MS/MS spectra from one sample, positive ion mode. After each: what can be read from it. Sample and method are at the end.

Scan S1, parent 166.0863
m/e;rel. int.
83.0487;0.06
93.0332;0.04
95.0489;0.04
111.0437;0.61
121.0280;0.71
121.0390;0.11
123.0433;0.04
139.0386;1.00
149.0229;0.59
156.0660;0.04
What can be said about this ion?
The ion is C9H12NO2+. May be an in-source fragment. Some main peaks are unassigned, so the spectrum may be mixed. Observed at 7.3 min.

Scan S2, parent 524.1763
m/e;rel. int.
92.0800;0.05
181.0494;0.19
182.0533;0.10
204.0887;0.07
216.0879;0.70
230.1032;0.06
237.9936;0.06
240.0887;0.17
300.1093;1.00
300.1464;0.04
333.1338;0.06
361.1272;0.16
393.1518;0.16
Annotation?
Ranked ion formulas (unconfirmed): C21H32N3NaO9P+ (96% of fragment height). Observed at 7.4 min.

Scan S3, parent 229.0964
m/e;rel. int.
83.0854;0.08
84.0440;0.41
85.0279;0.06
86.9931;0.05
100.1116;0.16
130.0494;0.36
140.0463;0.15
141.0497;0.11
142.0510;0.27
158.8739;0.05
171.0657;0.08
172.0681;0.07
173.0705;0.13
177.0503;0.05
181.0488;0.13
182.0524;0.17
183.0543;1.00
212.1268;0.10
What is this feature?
Losses from the precursor: C2H6O to 183.0543. Low-mass fragments fit 171.0657 C9H7N4+, 84.0440 C4H6NO+, 83.0854 C6H11+. Possible markers: 84.0440 (glutamate or glutamine fragment). Observed at 7.0 min.

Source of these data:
MS platform: Orbitrap Fusion
Run type: pooled QC
Method: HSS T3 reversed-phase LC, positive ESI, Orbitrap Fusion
Study: Sorghum Root Metabolomics
Accession: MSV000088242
